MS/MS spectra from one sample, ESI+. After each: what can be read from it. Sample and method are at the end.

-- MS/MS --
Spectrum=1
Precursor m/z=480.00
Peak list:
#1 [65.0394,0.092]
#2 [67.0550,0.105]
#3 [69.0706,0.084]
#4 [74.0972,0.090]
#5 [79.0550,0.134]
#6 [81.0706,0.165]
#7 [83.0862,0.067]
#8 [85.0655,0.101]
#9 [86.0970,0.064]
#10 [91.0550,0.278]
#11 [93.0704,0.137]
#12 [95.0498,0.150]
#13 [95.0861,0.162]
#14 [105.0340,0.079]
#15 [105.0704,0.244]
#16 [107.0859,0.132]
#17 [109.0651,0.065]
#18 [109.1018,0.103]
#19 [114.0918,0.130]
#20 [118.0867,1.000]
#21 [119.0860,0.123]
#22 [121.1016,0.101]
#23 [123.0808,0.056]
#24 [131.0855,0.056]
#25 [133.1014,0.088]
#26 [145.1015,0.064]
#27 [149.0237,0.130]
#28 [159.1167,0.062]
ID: By mass alone: 159.1167 C12H15+, 145.1015 C11H13+, 133.1014 C10H13+, 131.0855 C10H11+, 123.0808 C8H11O+, 121.1016 C9H13+, 119.0860 C9H11+, 118.0867 C5H12NO2+, 114.0918 C6H12NO+, 109.0651 C7H9O+, 107.0859 C8H11+. RT 10.4 min.

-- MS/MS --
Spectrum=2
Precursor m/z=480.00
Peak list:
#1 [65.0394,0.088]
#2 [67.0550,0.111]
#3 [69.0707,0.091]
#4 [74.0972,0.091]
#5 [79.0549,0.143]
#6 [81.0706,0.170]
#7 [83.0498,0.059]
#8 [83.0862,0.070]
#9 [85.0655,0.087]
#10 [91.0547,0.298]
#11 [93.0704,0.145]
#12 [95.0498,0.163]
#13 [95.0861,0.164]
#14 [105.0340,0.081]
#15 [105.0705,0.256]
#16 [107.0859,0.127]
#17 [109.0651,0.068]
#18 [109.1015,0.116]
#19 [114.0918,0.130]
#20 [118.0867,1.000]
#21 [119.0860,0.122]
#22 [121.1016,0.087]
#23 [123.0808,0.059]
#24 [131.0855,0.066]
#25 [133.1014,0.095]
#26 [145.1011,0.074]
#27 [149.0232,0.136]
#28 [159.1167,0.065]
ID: By mass alone: 159.1167 C12H15+, 149.0232 C8H5O3+, 145.1011 C11H13+, 133.1014 C10H13+, 131.0855 C10H11+, 123.0808 C8H11O+, 121.1016 C9H13+, 119.0860 C9H11+, 118.0867 C5H12NO2+, 114.0918 C6H12NO+, 109.1015 C8H13+, 109.0651 C7H9O+, 107.0859 C8H11+, 91.0547 C7H7+. Commonly read as 91.0547 (benzyl or tropylium), though other structures fit. RT 10.4 min.

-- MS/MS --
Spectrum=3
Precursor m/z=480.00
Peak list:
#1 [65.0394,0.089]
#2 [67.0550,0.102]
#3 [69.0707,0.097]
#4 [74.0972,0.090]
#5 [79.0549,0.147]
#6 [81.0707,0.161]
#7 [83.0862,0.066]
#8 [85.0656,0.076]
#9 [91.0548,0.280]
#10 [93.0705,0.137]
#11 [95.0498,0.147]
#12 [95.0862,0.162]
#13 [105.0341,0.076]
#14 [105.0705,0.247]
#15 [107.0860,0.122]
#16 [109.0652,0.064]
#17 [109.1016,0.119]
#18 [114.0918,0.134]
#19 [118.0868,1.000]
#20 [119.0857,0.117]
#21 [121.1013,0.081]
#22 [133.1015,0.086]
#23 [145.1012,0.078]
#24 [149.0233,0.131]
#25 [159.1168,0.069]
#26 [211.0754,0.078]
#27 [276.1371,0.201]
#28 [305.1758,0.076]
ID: By mass alone: 159.1168 C12H15+, 145.1012 C11H13+, 133.1015 C10H13+, 121.1013 C9H13+, 119.0857 C9H11+, 118.0868 C5H12NO2+, 114.0918 C6H12NO+, 109.1016 C8H13+, 109.0652 C7H9O+, 107.0860 C8H11+. RT 10.5 min.

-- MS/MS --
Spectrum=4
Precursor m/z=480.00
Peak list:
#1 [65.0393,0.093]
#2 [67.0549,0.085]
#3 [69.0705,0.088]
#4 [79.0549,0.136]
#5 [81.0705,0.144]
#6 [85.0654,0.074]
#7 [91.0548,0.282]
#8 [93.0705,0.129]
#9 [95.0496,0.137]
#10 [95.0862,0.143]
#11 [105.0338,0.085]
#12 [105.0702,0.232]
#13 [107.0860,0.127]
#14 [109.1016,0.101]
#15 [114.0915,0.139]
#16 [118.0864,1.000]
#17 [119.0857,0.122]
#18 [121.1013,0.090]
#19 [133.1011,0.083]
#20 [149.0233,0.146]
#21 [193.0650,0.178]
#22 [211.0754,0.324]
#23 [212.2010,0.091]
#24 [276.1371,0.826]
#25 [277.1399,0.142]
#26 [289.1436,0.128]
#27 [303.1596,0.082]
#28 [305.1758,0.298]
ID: By mass alone: 133.1011 C10H13+, 121.1013 C9H13+, 119.0857 C9H11+, 118.0864 C5H12NO2+, 114.0915 C6H12NO+, 109.1016 C8H13+, 107.0860 C8H11+, 105.0702 C8H9+, 95.0496 C6H7O+. RT 10.5 min.

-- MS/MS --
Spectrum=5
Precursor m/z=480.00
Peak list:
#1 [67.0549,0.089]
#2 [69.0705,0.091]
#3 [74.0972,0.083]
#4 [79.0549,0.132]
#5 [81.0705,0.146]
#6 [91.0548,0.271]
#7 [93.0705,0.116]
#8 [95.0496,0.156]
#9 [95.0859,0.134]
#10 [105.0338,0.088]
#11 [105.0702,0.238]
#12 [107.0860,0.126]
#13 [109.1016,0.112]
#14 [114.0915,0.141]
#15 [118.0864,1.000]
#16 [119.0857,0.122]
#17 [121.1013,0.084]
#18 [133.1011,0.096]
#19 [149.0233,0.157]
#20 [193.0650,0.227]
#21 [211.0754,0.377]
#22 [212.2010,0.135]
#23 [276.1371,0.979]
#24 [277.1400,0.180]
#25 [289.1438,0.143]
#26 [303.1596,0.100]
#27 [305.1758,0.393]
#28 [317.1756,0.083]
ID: By mass alone: 133.1011 C10H13+, 121.1013 C9H13+, 119.0857 C9H11+, 118.0864 C5H12NO2+, 114.0915 C6H12NO+, 109.1016 C8H13+, 107.0860 C8H11+, 105.0702 C8H9+, 95.0859 C7H11+, 95.0496 C6H7O+. RT 10.5 min.

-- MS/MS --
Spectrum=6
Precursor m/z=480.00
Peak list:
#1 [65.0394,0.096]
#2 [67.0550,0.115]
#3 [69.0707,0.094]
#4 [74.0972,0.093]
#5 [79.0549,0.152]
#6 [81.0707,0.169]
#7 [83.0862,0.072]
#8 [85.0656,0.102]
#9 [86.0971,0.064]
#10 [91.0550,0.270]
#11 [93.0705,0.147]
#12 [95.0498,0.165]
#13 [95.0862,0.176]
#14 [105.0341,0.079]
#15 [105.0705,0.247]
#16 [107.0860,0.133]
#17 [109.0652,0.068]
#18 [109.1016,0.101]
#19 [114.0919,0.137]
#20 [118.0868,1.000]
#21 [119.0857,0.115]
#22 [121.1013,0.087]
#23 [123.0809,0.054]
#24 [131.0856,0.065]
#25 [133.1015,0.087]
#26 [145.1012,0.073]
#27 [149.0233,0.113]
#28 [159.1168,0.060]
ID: By mass alone: 159.1168 C12H15+, 145.1012 C11H13+, 133.1015 C10H13+, 131.0856 C10H11+, 123.0809 C8H11O+, 121.1013 C9H13+, 119.0857 C9H11+, 118.0868 C5H12NO2+, 114.0919 C6H12NO+, 109.1016 C8H13+, 109.0652 C7H9O+, 107.0860 C8H11+. RT 10.4 min.

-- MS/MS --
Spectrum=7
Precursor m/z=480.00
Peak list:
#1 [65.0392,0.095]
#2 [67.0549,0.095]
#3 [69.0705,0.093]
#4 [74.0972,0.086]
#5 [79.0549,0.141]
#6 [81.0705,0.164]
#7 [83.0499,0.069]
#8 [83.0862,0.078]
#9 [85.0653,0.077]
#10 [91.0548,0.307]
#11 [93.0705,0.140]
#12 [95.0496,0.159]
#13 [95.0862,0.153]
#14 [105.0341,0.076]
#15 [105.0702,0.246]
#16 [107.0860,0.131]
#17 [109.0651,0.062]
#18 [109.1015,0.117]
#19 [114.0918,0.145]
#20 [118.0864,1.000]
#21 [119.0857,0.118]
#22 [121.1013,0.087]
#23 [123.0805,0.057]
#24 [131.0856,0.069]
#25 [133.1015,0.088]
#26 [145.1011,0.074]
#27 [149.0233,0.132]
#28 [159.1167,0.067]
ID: By mass alone: 159.1167 C12H15+, 145.1011 C11H13+, 133.1015 C10H13+, 131.0856 C10H11+, 123.0805 C8H11O+, 121.1013 C9H13+, 119.0857 C9H11+, 118.0864 C5H12NO2+, 114.0918 C6H12NO+, 109.1015 C8H13+, 109.0651 C7H9O+, 107.0860 C8H11+, 105.0702 C8H9+, 95.0496 C6H7O+, 91.0548 C7H7+, 85.0653 C5H9O+. Commonly read as 91.0548 (benzyl or tropylium), though other structures fit. RT 10.4 min.

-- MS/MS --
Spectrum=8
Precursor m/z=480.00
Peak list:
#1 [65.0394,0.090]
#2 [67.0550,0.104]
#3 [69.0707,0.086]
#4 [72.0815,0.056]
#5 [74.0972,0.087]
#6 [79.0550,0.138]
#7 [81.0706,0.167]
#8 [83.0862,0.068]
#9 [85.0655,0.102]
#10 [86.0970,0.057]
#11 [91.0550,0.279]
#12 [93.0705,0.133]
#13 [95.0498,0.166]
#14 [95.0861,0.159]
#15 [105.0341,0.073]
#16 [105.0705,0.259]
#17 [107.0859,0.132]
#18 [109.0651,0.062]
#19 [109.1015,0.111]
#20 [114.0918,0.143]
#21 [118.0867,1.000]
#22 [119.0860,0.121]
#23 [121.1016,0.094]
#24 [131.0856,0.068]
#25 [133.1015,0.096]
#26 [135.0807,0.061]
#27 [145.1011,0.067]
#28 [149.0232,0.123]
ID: By mass alone: 145.1011 C11H13+, 135.0807 C9H11O+, 133.1015 C10H13+, 131.0856 C10H11+, 121.1016 C9H13+, 119.0860 C9H11+, 118.0867 C5H12NO2+, 114.0918 C6H12NO+, 109.1015 C8H13+, 109.0651 C7H9O+, 107.0859 C8H11+. RT 10.4 min.

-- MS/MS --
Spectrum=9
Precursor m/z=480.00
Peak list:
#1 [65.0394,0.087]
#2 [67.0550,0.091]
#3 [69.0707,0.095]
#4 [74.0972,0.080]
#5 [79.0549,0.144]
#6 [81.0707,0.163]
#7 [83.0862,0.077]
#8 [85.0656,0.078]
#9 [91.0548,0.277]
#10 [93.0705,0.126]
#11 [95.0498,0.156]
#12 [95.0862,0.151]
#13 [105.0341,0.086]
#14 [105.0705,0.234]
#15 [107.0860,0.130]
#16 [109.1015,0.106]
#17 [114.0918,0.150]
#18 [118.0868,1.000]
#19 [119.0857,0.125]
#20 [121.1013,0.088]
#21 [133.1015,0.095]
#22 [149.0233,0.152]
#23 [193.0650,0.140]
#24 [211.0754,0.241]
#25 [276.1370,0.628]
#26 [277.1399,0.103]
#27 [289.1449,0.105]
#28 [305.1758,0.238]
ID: By mass alone: 133.1015 C10H13+, 121.1013 C9H13+, 119.0857 C9H11+, 118.0868 C5H12NO2+, 114.0918 C6H12NO+, 109.1015 C8H13+, 107.0860 C8H11+. RT 10.5 min.

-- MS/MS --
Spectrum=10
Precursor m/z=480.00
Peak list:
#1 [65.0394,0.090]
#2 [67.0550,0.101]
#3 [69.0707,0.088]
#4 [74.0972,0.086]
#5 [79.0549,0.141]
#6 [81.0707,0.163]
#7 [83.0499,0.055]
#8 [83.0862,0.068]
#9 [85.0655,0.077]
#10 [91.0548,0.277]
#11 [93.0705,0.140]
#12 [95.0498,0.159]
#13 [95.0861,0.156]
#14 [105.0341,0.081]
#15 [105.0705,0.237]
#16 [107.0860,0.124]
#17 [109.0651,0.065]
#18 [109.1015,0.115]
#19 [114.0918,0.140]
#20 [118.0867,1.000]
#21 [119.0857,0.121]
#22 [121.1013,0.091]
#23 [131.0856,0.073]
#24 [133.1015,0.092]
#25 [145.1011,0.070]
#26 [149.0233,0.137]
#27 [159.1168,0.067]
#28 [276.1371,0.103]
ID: By mass alone: 159.1168 C12H15+, 145.1011 C11H13+, 133.1015 C10H13+, 131.0856 C10H11+, 121.1013 C9H13+, 119.0857 C9H11+, 118.0867 C5H12NO2+, 114.0918 C6H12NO+, 109.1015 C8H13+, 109.0651 C7H9O+, 107.0860 C8H11+, 91.0548 C7H7+. Commonly read as 91.0548 (benzyl or tropylium), though other structures fit. RT 10.5 min.

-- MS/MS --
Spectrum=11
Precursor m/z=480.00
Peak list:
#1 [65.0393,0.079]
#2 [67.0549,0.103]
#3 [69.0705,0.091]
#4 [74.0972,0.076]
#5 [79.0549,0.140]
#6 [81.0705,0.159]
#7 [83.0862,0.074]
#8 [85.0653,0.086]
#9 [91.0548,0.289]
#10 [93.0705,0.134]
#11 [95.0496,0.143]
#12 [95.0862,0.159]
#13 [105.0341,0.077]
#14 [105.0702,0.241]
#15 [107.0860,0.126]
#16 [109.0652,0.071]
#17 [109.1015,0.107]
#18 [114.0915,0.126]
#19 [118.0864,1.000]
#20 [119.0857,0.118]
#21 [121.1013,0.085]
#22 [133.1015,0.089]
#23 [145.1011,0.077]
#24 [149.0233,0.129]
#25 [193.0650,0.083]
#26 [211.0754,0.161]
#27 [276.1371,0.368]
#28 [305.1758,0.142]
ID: By mass alone: 145.1011 C11H13+, 133.1015 C10H13+, 121.1013 C9H13+, 119.0857 C9H11+, 118.0864 C5H12NO2+, 114.0915 C6H12NO+, 109.1015 C8H13+, 109.0652 C7H9O+, 107.0860 C8H11+, 105.0702 C8H9+, 95.0496 C6H7O+, 85.0653 C5H9O+. RT 10.5 min.

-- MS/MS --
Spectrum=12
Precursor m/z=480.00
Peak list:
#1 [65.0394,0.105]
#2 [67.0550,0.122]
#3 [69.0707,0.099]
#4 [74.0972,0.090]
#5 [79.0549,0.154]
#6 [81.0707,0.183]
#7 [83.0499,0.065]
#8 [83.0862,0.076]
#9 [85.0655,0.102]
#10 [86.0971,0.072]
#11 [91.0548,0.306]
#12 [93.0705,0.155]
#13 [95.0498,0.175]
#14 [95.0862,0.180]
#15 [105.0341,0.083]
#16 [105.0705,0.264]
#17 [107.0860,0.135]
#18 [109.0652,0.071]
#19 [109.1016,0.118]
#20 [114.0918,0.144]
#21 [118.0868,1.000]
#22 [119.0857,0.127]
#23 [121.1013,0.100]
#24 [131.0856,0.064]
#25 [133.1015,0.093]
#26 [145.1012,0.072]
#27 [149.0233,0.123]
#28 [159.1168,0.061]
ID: By mass alone: 159.1168 C12H15+, 145.1012 C11H13+, 133.1015 C10H13+, 131.0856 C10H11+, 121.1013 C9H13+, 119.0857 C9H11+, 118.0868 C5H12NO2+, 114.0918 C6H12NO+, 109.1016 C8H13+, 109.0652 C7H9O+, 107.0860 C8H11+. RT 10.4 min.

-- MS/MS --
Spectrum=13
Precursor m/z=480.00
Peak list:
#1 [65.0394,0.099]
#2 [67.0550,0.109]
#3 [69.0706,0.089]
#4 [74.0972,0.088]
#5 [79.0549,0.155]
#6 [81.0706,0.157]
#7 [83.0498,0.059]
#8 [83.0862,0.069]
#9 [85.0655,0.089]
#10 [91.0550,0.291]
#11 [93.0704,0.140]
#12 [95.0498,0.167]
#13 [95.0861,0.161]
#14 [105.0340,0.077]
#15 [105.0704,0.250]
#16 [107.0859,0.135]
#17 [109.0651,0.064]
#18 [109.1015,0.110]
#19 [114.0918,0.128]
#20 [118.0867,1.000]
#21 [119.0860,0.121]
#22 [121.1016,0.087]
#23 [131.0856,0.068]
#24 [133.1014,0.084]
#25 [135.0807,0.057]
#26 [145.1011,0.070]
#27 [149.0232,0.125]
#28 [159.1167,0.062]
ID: By mass alone: 159.1167 C12H15+, 149.0232 C8H5O3+, 145.1011 C11H13+, 135.0807 C9H11O+, 133.1014 C10H13+, 131.0856 C10H11+, 121.1016 C9H13+, 119.0860 C9H11+, 118.0867 C5H12NO2+, 114.0918 C6H12NO+, 109.1015 C8H13+, 109.0651 C7H9O+, 107.0859 C8H11+. RT 10.4 min.

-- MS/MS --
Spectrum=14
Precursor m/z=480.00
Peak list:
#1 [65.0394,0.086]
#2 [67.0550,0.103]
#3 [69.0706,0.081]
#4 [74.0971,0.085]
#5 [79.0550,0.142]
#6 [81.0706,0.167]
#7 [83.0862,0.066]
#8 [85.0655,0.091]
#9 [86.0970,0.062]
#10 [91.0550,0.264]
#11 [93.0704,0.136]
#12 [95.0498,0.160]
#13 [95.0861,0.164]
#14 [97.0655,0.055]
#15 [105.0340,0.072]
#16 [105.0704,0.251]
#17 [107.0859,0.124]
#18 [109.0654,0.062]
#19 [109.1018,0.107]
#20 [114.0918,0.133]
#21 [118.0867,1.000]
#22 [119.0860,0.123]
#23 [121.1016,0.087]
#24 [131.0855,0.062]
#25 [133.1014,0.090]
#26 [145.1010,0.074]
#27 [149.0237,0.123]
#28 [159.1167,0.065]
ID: By mass alone: 159.1167 C12H15+, 145.1010 C11H13+, 133.1014 C10H13+, 131.0855 C10H11+, 121.1016 C9H13+, 119.0860 C9H11+, 118.0867 C5H12NO2+, 114.0918 C6H12NO+, 107.0859 C8H11+, 93.0704 C7H9+. RT 10.4 min.

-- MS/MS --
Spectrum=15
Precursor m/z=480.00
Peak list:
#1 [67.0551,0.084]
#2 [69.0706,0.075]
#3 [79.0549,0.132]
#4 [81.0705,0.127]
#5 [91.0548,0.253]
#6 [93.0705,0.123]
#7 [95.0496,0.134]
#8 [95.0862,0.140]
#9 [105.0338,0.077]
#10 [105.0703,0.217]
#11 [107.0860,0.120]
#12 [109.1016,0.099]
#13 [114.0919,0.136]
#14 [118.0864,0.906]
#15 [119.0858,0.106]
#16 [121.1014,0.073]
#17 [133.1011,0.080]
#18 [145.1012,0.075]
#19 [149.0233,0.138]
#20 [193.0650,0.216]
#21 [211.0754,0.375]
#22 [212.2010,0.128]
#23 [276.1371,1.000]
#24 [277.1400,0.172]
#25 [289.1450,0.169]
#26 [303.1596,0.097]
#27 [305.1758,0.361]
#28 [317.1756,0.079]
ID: By mass alone: 145.1012 C11H13+, 133.1011 C10H13+, 121.1014 C9H13+, 119.0858 C9H11+, 118.0864 C5H12NO2+, 114.0919 C6H12NO+, 109.1016 C8H13+, 107.0860 C8H11+, 105.0703 C8H9+, 95.0496 C6H7O+. RT 10.5 min.

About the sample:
Species named by the depositors: Water
Preparation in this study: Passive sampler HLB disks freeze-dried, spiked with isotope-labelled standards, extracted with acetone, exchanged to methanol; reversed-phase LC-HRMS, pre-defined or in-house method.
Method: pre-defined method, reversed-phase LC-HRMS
Material: river water passive sampler extract
